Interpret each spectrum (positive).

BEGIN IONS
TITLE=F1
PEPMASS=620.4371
87.0430 7
89.0585 54 C4H9O2+
121.0633 19 C8H9O+
133.0844 81 C6H13O3+
134.0881 7
147.0787 19 C10H11O+
149.0949 9
165.0897 22 C10H13O2+
175.0947 7
177.1116 42 C8H17O4+
209.1156 7
221.1352 15
233.1883 85 C16H25O+
234.1920 14
265.1625 7
277.2149 73 C18H29O2+
278.2188 17
309.1870 6
321.2406 16 C20H33O3+
322.2451 7
491.2834 22 C24H43O10+ (loss of C8H19N)
492.2896 9
603.4109 257 C32H59O10+ (loss of NH3)
604.4133 112
605.4158 20
620.4369 999 precursor
END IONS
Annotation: [M+NH4]+ of C32H58O10; best candidate, uncertain: Igepal CA, CC(C)(C)CC(C)(C)c1ccc(OCCOCCOCCOCCOCCOCCOCCOCCOCCO)cc1. Likely class: Benzene and substituted derivatives. Eluted at 12.9 min.
Possible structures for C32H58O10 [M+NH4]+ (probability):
Igepal CA, CC(C)(C)CC(C)(C)c1ccc(OCCOCCOCCOCCOCCOCCOCCOCCOCCO)cc1 (0.60)
CCCCCCCCc1ccc(OCCOCCOCCOCCOCCOCCOCCOCCOCCO)cc1 (0.13)
none of these (0.27)

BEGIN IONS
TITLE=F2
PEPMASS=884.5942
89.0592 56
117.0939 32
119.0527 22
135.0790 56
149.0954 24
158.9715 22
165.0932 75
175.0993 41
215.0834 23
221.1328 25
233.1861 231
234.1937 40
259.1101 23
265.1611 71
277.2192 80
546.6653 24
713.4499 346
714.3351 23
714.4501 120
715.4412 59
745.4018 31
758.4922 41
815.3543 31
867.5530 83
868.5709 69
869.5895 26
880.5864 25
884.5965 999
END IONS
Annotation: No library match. No confident formula. Fragments with one fitting formula: 89.0592 C4H9O2+. Often a marker: 89.0592 (polyethylene glycol unit); isomers are possible. Eluted at 12.9 min.

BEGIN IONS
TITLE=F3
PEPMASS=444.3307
89.0563 134
121.0625 209
133.0844 170
147.0825 48
165.0902 119 C10H13O2+
166.0899 48
191.1052 22
209.1157 52 C12H17O3+
227.1160 26
233.1880 119 C16H25O+ from *CCOc1ccc(C(C)(C)CC(C)(C)C)cc1
234.1925 35
271.1510 23
277.2141 100
315.1777 750 C16H27O6+ from *c1ccc(OCCOCCOCCOCCOCCO)cc1
316.1841 98
427.3047 999 C24H43O6+ (loss of NH3)
428.3058 251
429.3150 33
444.3310 302 precursor
END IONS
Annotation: Likely CC(C)(C)CC(C)(C)c1ccc(OCCOCCOCCOCCOCCO)cc1 (C24H42O6, [M+NH4]+). Eluted at 13.2 min.
Possible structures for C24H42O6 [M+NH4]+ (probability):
CC(C)(C)CC(C)(C)c1ccc(OCCOCCOCCOCCOCCO)cc1 (0.75)
CCCCCC(C)(C)c1ccc(OCCOCCOCCOCCOCCO)cc1 (0.05)
none of these (0.20)

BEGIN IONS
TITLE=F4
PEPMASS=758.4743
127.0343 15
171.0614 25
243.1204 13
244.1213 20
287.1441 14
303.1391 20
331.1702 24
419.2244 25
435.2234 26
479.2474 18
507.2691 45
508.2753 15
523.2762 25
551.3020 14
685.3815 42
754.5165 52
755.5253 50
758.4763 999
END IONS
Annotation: The ion is C32H72NO18+. Another ion of the same compound would help confirm this. Eluted at 12.9 min.

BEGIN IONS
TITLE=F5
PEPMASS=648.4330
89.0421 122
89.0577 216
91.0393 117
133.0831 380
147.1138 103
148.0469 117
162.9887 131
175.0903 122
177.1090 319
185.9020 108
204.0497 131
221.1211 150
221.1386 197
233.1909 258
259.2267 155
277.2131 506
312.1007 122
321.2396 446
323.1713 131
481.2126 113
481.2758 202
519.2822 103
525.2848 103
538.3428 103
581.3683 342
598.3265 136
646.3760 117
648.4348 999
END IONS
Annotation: Ion formula probably C34H63O11+. What was isolated is the M+1 isotope of that ion. Eluted at 12.8 min.

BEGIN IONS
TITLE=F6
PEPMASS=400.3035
89.0591 88
93.0688 43 C7H9+
107.0736 27
107.9643 47
121.0640 68 C8H9O+
165.0924 104
177.1101 34
210.1182 38
233.1828 35
253.1434 24
271.1513 999 C14H23O5+ (loss of C8H19N)
272.1558 196
273.1448 34
277.2167 33
278.2195 31
383.2758 446 C22H39O5+ (loss of NH3)
384.2868 60
400.3026 51 precursor
END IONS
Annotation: [M+NH4]+ of C22H38O5; best candidate, uncertain: Triton X-45(n=4), CC(C)(C)CC(C)(C)c1ccc(OCCOCCOCCOCCO)cc1. Eluted at 12.9 min.
Possible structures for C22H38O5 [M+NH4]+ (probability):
Triton X-45(n=4), CC(C)(C)CC(C)(C)c1ccc(OCCOCCOCCOCCO)cc1 (0.66)
CCCCCC(C)(C)c1ccc(OCCOCCOCCOCCO)cc1 (0.03)
none of these (0.31)

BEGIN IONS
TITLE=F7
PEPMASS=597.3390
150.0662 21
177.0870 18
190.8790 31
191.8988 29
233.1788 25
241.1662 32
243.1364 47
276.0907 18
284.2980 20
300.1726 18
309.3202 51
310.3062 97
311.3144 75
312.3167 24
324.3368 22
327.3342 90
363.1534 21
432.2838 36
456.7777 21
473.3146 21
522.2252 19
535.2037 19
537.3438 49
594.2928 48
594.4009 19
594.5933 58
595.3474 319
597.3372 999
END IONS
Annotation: Ion formula probably C30H54KO9+. Another ion of the same compound would help confirm this. Eluted at 13.0 min.

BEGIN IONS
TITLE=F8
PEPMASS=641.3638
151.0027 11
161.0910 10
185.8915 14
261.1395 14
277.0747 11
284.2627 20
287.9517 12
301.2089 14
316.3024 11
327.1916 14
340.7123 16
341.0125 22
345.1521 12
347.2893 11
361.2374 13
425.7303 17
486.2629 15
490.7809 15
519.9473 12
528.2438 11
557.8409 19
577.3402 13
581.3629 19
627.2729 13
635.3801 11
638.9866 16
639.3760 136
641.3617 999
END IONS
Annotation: The ion is C32H58KO10+. Another ion of the same compound would help confirm this. Eluted at 13.0 min.

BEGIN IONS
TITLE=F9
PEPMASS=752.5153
87.0430 24 C4H7O2+
89.0575 111
121.0633 60 C8H9O+
127.0384 11 C6H7O3+
131.0656 14
133.0851 110 C6H13O3+
147.0791 34 C10H11O+
150.0650 25
165.0871 31
177.1107 29 C8H17O4+
207.1305 13
231.1660 11
233.1862 192
234.1929 32
259.2032 12 C18H27O+
277.2137 159 C18H29O2+
278.2170 20
322.2375 14 C19H32NO3+
347.1653 17
391.2120 12 C22H31O6+
581.3638 24
623.3613 13 C30H55O13+ (loss of C8H19N)
685.3716 15
735.4188 11
735.4860 128 C38H71O13+ (loss of NH3)
736.4982 71
737.5044 12
752.5154 999 precursor
END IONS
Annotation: The ion is C38H74NO13+. Eluted at 13.2 min.

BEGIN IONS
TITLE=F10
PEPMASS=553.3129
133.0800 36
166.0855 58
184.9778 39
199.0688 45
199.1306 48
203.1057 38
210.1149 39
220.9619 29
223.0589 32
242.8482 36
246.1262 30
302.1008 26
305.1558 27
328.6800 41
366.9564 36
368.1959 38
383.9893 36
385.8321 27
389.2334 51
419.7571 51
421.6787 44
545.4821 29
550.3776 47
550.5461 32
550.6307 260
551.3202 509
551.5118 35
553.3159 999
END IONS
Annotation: Ion formula probably C28H50KO8+. Another ion of the same compound would help confirm this. Eluted at 13.1 min.

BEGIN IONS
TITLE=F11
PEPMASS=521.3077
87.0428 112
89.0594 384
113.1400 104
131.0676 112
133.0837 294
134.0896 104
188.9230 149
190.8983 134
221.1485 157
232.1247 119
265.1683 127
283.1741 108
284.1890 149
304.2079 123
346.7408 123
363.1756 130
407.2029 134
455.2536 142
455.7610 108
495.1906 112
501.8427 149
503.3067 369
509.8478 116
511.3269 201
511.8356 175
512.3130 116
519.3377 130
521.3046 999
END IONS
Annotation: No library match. No confident formula. Fragments with one fitting formula: 89.0594 C4H9O2+, 87.0428 C4H7O2+. Often a marker: 89.0594 (polyethylene glycol unit); isomers are possible. Eluted at 13.0 min.

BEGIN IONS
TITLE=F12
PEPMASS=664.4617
89.0584 113 C4H9O2+
119.0841 9 C9H11+
121.0631 40 C8H9O+
131.0691 12 C6H11O3+
133.0837 95
134.0846 10
147.0785 30 C10H11O+
149.0938 14
155.0669 8
163.1098 11 C11H15O+
165.0881 40
166.0956 8
175.0952 9 C8H15O4+
177.1105 42 C8H17O4+
178.1294 8
209.1168 14 C12H17O3+
233.1878 149 C16H25O+
234.1912 28
259.2059 9 C18H27O+
277.2140 131 C18H29O2+
278.2210 29
309.1893 12 C14H29O7+
365.2622 8
535.3090 14 C26H47O11+ (loss of C8H19N)
647.4338 199 C34H63O11+ (loss of NH3)
648.4387 84
649.4391 19
664.4613 999 precursor
END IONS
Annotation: [M+NH4]+ of C34H62O11; best candidate, uncertain: Oxtoxynol-10, CC(C)(C)CC(C)(C)c1ccc(OCCOCCOCCOCCOCCOCCOCCOCCOCCOCCO)cc1. Likely class: Benzene and substituted derivatives. Eluted at 13.1 min.
Possible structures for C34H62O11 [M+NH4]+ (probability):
Oxtoxynol-10, CC(C)(C)CC(C)(C)c1ccc(OCCOCCOCCOCCOCCOCCOCCOCCOCCOCCO)cc1 (0.59)
CCCCCCCCc1ccc(OCCOCCOCCOCCOCCOCCOCCOCCOCCOCCO)cc1 (0.10)
CCCCCC(C)(C)c1ccc(OCCOCCOCCOCCOCCOCCOCCOCCOCCOCCO)cc1 (0.04)
none of these (0.27)

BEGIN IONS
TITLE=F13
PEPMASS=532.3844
87.0426 23
89.0589 117
121.0627 103
122.0672 17
133.0843 140
147.0787 62 C10H11O+
149.0947 21
150.0636 21
163.1112 23
165.0891 99 C10H13O2+
177.1102 76
209.1171 41 C12H17O3+
221.1370 25
233.1878 193 C16H25O+ from *CCOc1ccc(C(C)(C)CC(C)(C)C)cc1
234.1937 33
277.2153 168 C18H29O2+ from *CCOCCOc1ccc(C(C)(C)CC(C)(C)C)cc1
278.2177 54
315.1839 15
321.2408 51
403.2307 162 C20H35O8+ from *c1ccc(OCCOCCOCCOCCOCCOCCOCCO)cc1
404.2352 38
515.3573 737 C28H51O8+ (loss of NH3)
516.3618 200
517.3602 41
532.3843 999 precursor
END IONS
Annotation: Likely CC(C)(C)CC(C)(C)c1ccc(OCCOCCOCCOCCOCCOCCOCCO)cc1 (C28H50O8, [M+NH4]+). Eluted at 13.1 min.
Possible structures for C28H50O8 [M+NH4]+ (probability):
CC(C)(C)CC(C)(C)c1ccc(OCCOCCOCCOCCOCCOCCOCCO)cc1 (0.76)
CCCCCC(C)(C)c1ccc(OCCOCCOCCOCCOCCOCCOCCO)cc1 (0.04)
none of these (0.20)

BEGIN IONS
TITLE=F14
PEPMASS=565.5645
89.0575 69
133.0837 80
158.9663 30
210.1054 28
221.1351 32
281.2944 270 C18H37N2+
282.2167 31
282.2768 928 C18H36NO+
283.2791 137
298.1756 33
299.3063 111 C18H39N2O+
300.3074 46
303.8333 31
309.3213 98
310.3090 999 C20H40NO+
311.3126 189
312.3112 69
327.3317 235
328.3384 77
331.1709 38
451.2539 39
492.2519 32
499.2832 27
547.3332 52
547.5386 27
556.3467 28
563.3124 38
565.5648 900 precursor
END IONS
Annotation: [M+H]+ of C36H72N2O2; probably N-[2-(hexadecanoylamino)ethyl]octadecanamide, CCCCCCCCCCCCCCCCCC(=O)NCCNC(=O)CCCCCCCCCCCCCCC or a near isomer. A better scan would help confirm this. Eluted at 13.1 min.
Possible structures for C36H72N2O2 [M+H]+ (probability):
N-[2-(hexadecanoylamino)ethyl]octadecanamide, CCCCCCCCCCCCCCCCCC(=O)NCCNC(=O)CCCCCCCCCCCCCCC (0.74)
none of these (0.26)

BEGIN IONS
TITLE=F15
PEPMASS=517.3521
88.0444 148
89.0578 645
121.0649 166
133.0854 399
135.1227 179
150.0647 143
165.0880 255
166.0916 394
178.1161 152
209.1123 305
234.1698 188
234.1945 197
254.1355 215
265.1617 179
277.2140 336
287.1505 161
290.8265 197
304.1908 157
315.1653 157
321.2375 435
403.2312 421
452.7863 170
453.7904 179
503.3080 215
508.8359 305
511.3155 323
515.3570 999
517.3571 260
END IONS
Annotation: Ion formula probably C31H49O6+. A better scan would help confirm this. Much of the strong signal is not assigned to this ion. Eluted at 12.9 min.

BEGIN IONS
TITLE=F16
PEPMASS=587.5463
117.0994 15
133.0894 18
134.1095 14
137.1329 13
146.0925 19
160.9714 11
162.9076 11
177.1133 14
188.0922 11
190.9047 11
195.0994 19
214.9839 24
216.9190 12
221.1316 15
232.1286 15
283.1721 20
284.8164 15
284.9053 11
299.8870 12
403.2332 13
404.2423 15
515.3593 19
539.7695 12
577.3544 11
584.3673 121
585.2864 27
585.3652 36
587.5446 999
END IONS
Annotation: The ion is C36H72N2NaO2+. Another ion of the same compound would help confirm this. Eluted at 13.1 min.

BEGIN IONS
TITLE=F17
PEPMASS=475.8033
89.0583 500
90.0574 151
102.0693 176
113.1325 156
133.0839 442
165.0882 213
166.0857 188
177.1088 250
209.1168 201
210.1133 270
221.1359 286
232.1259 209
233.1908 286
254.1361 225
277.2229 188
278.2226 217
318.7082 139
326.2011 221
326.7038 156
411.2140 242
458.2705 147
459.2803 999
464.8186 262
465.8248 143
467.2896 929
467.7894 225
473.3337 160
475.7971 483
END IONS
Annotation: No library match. No confident formula. Fragments with one fitting formula: 113.1325 C8H17+, 89.0583 C4H9O2+. Often a marker: 89.0583 (polyethylene glycol unit); isomers are possible. Eluted at 13.2 min.

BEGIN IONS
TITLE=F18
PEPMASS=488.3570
89.0582 116
121.0630 144 C8H9O+
122.0666 21
133.0848 116
147.0788 56 C10H11O+
149.0942 21
165.0890 123 C10H13O2+
177.1102 76
209.1090 27
233.1877 179 C16H25O+ from *CCOc1ccc(C(C)(C)CC(C)(C)C)cc1
234.1910 45
277.2138 128
278.2182 45
315.1807 20
321.2367 35
359.2050 417 C18H31O7+ from *c1ccc(OCCOCCOCCOCCOCCOCCO)cc1
360.2083 73
471.3296 999 C26H47O7+ (loss of NH3)
472.3333 277
473.3383 41
488.3560 749 precursor
END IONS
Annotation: Likely CC(C)(C)CC(C)(C)c1ccc(OCCOCCOCCOCCOCCOCCO)cc1 (C26H46O7, [M+NH4]+). Eluted at 13.1 min.
Possible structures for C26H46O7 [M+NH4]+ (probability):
CC(C)(C)CC(C)(C)c1ccc(OCCOCCOCCOCCOCCOCCO)cc1 (0.76)
none of these (0.24)

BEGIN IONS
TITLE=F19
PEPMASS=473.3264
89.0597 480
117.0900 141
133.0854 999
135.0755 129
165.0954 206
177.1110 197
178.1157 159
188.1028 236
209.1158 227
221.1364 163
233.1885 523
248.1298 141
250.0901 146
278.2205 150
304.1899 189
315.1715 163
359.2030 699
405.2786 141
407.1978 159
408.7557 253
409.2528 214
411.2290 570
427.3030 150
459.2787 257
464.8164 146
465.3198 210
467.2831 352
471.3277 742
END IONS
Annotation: Ion formula probably C26H47O7+. What was isolated is the M+2 isotope of that ion. Eluted at 13.0 min.

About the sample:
Source: Citrus sinensis
MS platform: maXis 4G
Run details: material: leaf; extract: ethanol (100%)
Dataset: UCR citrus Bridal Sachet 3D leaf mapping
Keywords: citrus, orange, HLB, greening, leaf
